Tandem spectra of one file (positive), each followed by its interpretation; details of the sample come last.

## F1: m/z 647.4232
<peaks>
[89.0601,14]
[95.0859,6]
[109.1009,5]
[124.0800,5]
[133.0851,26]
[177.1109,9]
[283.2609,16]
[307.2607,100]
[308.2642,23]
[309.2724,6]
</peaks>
By mass alone: 109.1009 C8H13+, 95.0859 C7H11+, 89.0601 C4H9O2+. Eluted at 498 s.

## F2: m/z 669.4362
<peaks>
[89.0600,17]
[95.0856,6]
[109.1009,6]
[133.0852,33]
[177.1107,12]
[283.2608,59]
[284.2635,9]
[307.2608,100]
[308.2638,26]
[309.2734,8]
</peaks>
By mass alone: 109.1009 C8H13+, 95.0856 C7H11+, 89.0600 C4H9O2+. Eluted at 498 s.

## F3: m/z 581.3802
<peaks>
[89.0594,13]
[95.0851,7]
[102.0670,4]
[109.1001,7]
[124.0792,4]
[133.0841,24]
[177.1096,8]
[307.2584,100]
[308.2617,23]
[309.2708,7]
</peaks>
By mass alone: 95.0851 C7H11+, 89.0594 C4H9O2+. Eluted at 500 s.

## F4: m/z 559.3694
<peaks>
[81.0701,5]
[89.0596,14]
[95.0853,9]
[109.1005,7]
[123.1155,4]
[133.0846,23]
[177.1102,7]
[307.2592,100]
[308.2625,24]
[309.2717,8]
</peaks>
By mass alone: 95.0853 C7H11+, 89.0596 C4H9O2+. Eluted at 501 s.

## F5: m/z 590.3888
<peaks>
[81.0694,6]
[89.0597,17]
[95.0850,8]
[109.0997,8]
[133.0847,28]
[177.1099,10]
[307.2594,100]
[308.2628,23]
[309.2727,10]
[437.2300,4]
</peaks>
By mass alone: 89.0597 C4H9O2+, 81.0694 C6H9+. Eluted at 502 s.

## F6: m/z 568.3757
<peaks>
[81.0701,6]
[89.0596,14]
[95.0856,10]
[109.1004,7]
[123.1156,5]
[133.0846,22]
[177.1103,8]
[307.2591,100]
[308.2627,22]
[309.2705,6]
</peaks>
By mass alone: 95.0856 C7H11+, 89.0596 C4H9O2+, 81.0701 C6H9+. Eluted at 502 s.

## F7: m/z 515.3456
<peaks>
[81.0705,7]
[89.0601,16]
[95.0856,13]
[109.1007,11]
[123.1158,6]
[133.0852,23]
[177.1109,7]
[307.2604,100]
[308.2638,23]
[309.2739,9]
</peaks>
By mass alone: 95.0856 C7H11+, 89.0601 C4H9O2+, 81.0705 C6H9+. Eluted at 503 s.

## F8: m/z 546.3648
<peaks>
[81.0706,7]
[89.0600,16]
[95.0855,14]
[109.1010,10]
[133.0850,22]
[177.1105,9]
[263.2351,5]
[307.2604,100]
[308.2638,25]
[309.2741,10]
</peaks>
By mass alone: 109.1010 C8H13+, 95.0855 C7H11+, 89.0600 C4H9O2+, 81.0706 C6H9+. Eluted at 503 s.

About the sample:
Source given for the study: food metagenome
MS platform: maXis
Study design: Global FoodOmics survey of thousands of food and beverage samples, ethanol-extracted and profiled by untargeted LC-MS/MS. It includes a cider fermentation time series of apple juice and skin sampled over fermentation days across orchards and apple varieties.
Extract: ethanol-water
Method: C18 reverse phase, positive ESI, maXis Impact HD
Data set: GFOP - Food - Plate1-26;28
